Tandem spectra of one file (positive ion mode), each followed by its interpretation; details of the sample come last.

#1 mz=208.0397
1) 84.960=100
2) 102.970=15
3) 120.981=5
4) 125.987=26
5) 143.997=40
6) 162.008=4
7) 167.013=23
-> Likely calcium adduct ion: CaC7H10N3O2+. (p = 0.60). Retention 4.3 min.

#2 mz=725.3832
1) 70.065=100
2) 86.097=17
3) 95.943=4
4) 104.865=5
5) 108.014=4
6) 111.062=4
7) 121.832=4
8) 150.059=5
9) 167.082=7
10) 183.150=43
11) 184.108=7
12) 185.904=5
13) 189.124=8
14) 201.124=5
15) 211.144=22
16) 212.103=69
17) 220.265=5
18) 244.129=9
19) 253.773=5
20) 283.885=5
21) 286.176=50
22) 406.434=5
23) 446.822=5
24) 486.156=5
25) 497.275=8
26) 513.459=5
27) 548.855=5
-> Ion formula probably C32H53N8O11+. (p = 0.79). Retention 4.0 min.
Assigned peaks: 70.065 C4H8N+ | 86.097 C5H12N+ | 167.082 C8H11N2O2+ | 183.150 C10H19N2O+ | 184.108 C8H14N3O2+ | 189.124 C8H17N2O3+ | 201.124 C9H17N2O3+ | 211.144 C11H19N2O2+ | 212.103 C9H14N3O3+ | 244.129 C10H18N3O4+ | 286.176 C13H24N3O4+

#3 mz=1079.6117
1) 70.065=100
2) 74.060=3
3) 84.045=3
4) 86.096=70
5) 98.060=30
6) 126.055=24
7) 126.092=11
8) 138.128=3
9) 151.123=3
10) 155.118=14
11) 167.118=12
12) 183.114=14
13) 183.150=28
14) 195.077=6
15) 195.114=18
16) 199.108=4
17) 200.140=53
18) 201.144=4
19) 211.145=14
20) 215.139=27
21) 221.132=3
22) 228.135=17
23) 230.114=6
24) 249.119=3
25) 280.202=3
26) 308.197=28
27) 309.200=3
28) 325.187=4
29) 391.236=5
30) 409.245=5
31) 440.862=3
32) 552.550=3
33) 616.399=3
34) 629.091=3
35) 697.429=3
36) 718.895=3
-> Tentatively CCC(C)C(NC(=O)C(N)CC(N)=O)C(=O)N1CCCC1C(=O)N1CCCC1C(=O)NC(CC(C)C)C(=O)NC(C(=O)NC(CCC(N)=O)C(=O)NC(C(=O)N1CCCC1C(=O)NC(C(=O)O)C(C)C)C(C)O)C(C)O or a related isomer (C49H82N12O15, [M+H]+). (p = 0.52). Retention 4.3 min.
Chance of each structure for C49H82N12O15 [M+H]+: CCC(C)C(NC(=O)C(N)CC(N)=O)C(=O)N1CCCC1C(=O)N1CCCC1C(=O)NC(CC(C)C)C(=O)NC(C(=O)NC(CCC(N)=O)C(=O)NC(C(=O)N1CCCC1C(=O)NC(C(=O)O)C(C)C)C(C)O)C(C)O: 25% | other: 75%
Assigned peaks: 70.065 C4H8N+ | 86.096 C5H12N+ | 98.060 C5H8NO+ | 126.055 C6H8NO2+ | 126.092 C7H12NO+ | 155.118 C8H15N2O+ | 167.118 C9H15N2O+ | 183.114 C9H15N2O2+ | 183.150 C10H19N2O+ | 195.077 C9H11N2O3+ | 195.114 C10H15N2O2+ | 200.140 C9H18N3O2+ | 211.145 C11H19N2O2+ | 215.139 C10H19N2O3+ | 228.135 C10H18N3O3+ | 230.114 C9H16N3O4+ | 308.197 C16H26N3O3+

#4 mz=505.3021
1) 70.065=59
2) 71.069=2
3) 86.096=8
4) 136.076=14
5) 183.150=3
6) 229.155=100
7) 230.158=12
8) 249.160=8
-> Tentatively CCC(C)C(NC(=O)C1CCCN1C(=O)C(NC(=O)C(N)Cc1ccc(O)cc1)C(C)CC)C(=O)O or a related isomer (C26H40N4O6, [M+H]+). (p = 0.53). Retention 4.3 min.
Assigned peaks: 70.065 C4H8N+ | 86.096 C5H12N+ | 136.076 C8H10NO+ | 229.155 C11H21N2O3+ | 249.160 C14H21N2O2+

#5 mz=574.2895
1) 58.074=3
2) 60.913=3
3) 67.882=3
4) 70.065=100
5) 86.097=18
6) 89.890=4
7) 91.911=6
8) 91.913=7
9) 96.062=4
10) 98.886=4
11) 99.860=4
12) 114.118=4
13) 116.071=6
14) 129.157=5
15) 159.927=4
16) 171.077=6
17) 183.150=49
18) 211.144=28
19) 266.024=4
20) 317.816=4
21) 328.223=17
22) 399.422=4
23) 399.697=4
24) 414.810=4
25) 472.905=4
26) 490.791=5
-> Ion C25H44N5O8S+, likely [M+H]+ of C25H43N5O8S; structure open. A better scan would help confirm this. (p = 0.89). Retention 4.3 min.
Assigned peaks: 70.065 C4H8N+ | 86.097 C5H12N+ | 116.071 C5H10NO2+ | 171.077 C7H11N2O3+ | 183.150 C10H19N2O+ | 211.144 C11H19N2O2+ | 328.223 C16H30N3O4+

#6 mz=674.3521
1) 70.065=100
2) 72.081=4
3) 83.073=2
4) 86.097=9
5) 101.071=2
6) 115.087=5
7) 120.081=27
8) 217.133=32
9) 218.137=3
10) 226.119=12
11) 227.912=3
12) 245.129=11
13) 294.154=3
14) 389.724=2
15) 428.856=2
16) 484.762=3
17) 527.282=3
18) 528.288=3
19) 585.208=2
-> Tentatively CC(C)C(NC(=O)C(CO)NC(=O)C(CCC(N)=O)NC(=O)C1CCCN1C(=O)C1CCCN1C(=O)C(N)Cc1ccccc1)C(=O)O or a related isomer (C32H47N7O9, [M+H]+). Class: Polypeptides. (p = 0.69). Retention 4.0 min.
Chance of each structure for C32H47N7O9 [M+H]+: CC(C)C(NC(=O)C(CO)NC(=O)C(CCC(N)=O)NC(=O)C1CCCN1C(=O)C1CCCN1C(=O)C(N)Cc1ccccc1)C(=O)O: 69% | other: 31%
Assigned peaks: 70.065 C4H8N+ | 86.097 C5H12N+ | 115.087 C5H11N2O+ | 120.081 C8H10N+ | 217.133 C13H17N2O+ | 226.119 C10H16N3O3+ | 245.129 C14H17N2O2+

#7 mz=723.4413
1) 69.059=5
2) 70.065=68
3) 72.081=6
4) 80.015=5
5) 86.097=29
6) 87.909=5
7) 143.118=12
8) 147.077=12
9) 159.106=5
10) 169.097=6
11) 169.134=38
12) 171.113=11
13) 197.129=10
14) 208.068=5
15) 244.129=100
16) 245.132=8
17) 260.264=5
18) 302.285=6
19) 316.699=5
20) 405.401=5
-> Fragments with one fitting formula: 171.113 C8H15N2O2+, 169.134 C9H17N2O+, 147.077 C5H11N2O3+, 143.118 C7H15N2O+, 86.097 C5H12N+, 72.081 C4H10N+, 70.065 C4H8N+. Retention 4.0 min.

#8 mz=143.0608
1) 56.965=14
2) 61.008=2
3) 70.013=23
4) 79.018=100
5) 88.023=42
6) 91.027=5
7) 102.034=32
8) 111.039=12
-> Fragments with one fitting formula: 102.034 C7H4N+. Retention 4.0 min.

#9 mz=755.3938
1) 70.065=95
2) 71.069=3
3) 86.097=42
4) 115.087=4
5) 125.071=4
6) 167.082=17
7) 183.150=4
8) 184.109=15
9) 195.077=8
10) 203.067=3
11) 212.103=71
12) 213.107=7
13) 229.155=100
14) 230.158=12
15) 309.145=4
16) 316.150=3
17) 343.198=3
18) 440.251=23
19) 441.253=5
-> Ion C33H55N8O12+, likely [M+H]+ of C33H54N8O12; structure open. (p = 0.88). Retention 4.1 min.
Assigned peaks: 70.065 C4H8N+ | 86.097 C5H12N+ | 115.087 C5H11N2O+ | 167.082 C8H11N2O2+ | 184.109 C8H14N3O2+ | 195.077 C9H11N2O3+ | 212.103 C9H14N3O3+ | 229.155 C11H21N2O3+

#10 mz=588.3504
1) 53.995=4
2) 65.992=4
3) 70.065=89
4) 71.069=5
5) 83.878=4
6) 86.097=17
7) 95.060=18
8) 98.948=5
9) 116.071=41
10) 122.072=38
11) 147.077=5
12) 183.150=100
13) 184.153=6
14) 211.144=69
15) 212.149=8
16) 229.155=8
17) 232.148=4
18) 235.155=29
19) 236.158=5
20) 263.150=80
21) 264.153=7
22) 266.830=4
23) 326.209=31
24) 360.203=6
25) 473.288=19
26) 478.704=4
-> Ion C29H46N7O6+, likely [M+H]+ of C29H45N7O6; structure open. (p = 0.70). Retention 4.0 min.
Assigned peaks: 70.065 C4H8N+ | 86.097 C5H12N+ | 95.060 C5H7N2+ | 116.071 C5H10NO2+ | 122.072 C6H8N3+ | 147.077 C5H11N2O3+ | 183.150 C10H19N2O+ | 211.144 C11H19N2O2+ | 229.155 C11H21N2O3+ | 360.203 C18H26N5O3+ | 473.288 C24H37N6O4+

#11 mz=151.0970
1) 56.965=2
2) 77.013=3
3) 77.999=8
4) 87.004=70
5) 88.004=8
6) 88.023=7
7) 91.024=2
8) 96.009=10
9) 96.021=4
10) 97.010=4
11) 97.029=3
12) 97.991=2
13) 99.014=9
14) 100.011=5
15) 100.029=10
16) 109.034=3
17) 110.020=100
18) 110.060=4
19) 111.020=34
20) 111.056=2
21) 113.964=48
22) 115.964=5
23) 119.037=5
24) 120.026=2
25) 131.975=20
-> Ion formula probably C6H15O4+. Some main peaks are unassigned, so the spectrum may be mixed. Retention 4.0 min.

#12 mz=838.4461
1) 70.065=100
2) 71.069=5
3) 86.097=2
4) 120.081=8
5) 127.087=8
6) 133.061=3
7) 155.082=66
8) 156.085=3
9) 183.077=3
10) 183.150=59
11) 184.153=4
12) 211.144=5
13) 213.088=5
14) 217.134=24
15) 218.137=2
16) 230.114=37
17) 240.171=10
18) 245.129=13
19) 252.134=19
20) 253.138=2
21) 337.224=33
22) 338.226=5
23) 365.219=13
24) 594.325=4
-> Tentatively CCC(C)C(NC(=O)C1CCCN1C(=O)CNC(=O)C1CCCN1C(=O)C(Cc1ccccc1)NC(=O)C1CCCN1)C(=O)N1CCCC1C(=O)NC(CC(N)=O)C(=O)O or a related isomer (C41H59N9O10, [M+H]+). Class: Peptidomimetics. (p = 0.51). Retention 4.3 min.
Chance of each structure for C41H59N9O10 [M+H]+: CCC(C)C(NC(=O)C1CCCN1C(=O)CNC(=O)C1CCCN1C(=O)C(Cc1ccccc1)NC(=O)C1CCCN1)C(=O)N1CCCC1C(=O)NC(CC(N)=O)C(=O)O: 42% | CC(C)CC(NC(=O)C1CCCN1C(=O)CNC(=O)C1CCCN1C(=O)C(Cc1ccccc1)NC(=O)C1CCCN1)C(=O)N1CCCC1C(=O)NC(CC(N)=O)C(=O)O (in silico): 3% | other: 55%
Assigned peaks: 70.065 C4H8N+ | 120.081 C8H10N+ | 127.087 C6H11N2O+ | 155.082 C7H11N2O2+ | 183.150 C10H19N2O+ | 211.144 C11H19N2O2+ | 213.088 C9H13N2O4+ | 217.134 C13H17N2O+ | 230.114 C9H16N3O4+ | 240.171 C12H22N3O2+ | 245.129 C14H17N2O2+ | 252.134 C12H18N3O3+

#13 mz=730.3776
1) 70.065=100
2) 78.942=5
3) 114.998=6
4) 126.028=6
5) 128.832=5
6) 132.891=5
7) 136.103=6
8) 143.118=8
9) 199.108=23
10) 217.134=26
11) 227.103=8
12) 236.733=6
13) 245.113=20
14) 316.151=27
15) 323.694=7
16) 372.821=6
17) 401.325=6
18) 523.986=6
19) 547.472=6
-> Ion C35H52N7O10+, likely [M+H]+ of C35H51N7O10; structure open. Class: Carboxylic acids and derivatives. A better scan would help confirm this. (p = 0.86). Retention 4.1 min.
Chance of each structure for C35H51N7O10 [M+H]+: CC(C)CC(NC(=O)CN)C(=O)NC(C)C(=O)N1CCCC1C(=O)NC(Cc1ccccc1)C(=O)N1CCCC1C(=O)NC(CCC(=O)O)C(=O)O (in silico): 12% | other: 88%
Assigned peaks: 70.065 C4H8N+ | 143.118 C7H15N2O+ | 199.108 C9H15N2O3+ | 217.134 C13H17N2O+ | 227.103 C10H15N2O4+ | 245.113 C10H17N2O5+ | 316.151 C13H22N3O6+

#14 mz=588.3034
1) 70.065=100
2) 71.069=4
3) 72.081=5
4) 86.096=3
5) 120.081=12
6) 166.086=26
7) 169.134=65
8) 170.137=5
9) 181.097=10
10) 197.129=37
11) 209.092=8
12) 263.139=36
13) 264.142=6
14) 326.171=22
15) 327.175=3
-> Tentatively CC(C)C(NC(=O)C1CCCN1)C(=O)NC(CCC(=O)O)C(=O)N1CCCC1C(=O)NC(Cc1ccccc1)C(=O)O or a related isomer (C29H41N5O8, [M+H]+). (p = 0.52). Retention 4.1 min.
Chance of each structure for C29H41N5O8 [M+H]+: CC(C)C(NC(=O)C1CCCN1)C(=O)NC(CCC(=O)O)C(=O)N1CCCC1C(=O)NC(Cc1ccccc1)C(=O)O: 39% | CC(C)C(N)C(=O)N1CCCC1C(=O)NC(CCC(=O)O)C(=O)N1CCCC1C(=O)NC(Cc1ccccc1)C(=O)O (in silico): 6% | other: 55%
Assigned peaks: 70.065 C4H8N+ | 72.081 C4H10N+ | 120.081 C8H10N+ | 166.086 C9H12NO2+ | 169.134 C9H17N2O+ | 181.097 C9H13N2O2+ | 197.129 C10H17N2O2+ | 209.092 C10H13N2O3+ | 263.139 C14H19N2O3+ | 326.171 C15H24N3O5+

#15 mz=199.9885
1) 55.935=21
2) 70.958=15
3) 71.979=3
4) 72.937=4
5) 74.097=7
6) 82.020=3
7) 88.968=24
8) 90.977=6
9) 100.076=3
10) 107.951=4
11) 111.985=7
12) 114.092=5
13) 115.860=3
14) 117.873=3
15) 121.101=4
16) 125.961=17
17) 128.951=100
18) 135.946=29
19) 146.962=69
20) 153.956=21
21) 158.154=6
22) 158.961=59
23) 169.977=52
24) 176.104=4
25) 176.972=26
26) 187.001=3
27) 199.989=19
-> Reads as inorganic or metal-containing ion. (p = 0.80). Retention 4.2 min.

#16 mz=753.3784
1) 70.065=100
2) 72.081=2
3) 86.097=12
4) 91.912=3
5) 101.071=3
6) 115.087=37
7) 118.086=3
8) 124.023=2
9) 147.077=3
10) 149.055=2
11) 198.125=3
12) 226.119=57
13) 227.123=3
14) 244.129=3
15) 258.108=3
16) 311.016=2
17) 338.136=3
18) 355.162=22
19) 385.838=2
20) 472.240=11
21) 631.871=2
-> Ion C33H53N8O12+, likely [M+H]+ of C33H52N8O12; structure open. Class: Polypeptides. (p = 0.77). Retention 4.2 min.
Chance of each structure for C33H52N8O12 [M+H]+: CC(C)CC(NC(=O)CNC(=O)C1CCC(=O)N1)C(=O)N1CCCC1C(=O)NC(CCC(N)=O)C(=O)NC(CCC(=O)O)C(=O)NC(C(=O)O)C(C)C (in silico): 6% | CCC(C)C(NC(=O)CNC(=O)C1CCC(=O)N1)C(=O)N1CCCC1C(=O)NC(CCC(N)=O)C(=O)NC(CCC(=O)O)C(=O)NC(C(=O)O)C(C)C (in silico): 4% | other: 90%
Assigned peaks: 70.065 C4H8N+ | 86.097 C5H12N+ | 115.087 C5H11N2O+ | 226.119 C10H16N3O3+

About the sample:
Sample origin: Staphylococcus aureus
Acquired on: Q Exactive
Preparation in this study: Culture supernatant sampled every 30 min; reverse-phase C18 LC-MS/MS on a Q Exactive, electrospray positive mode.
Strain: USA300
Method: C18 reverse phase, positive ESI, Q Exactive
Time: 90 min
Medium: cation-adjusted Mueller-Hinton broth
Material: culture supernatant
Title: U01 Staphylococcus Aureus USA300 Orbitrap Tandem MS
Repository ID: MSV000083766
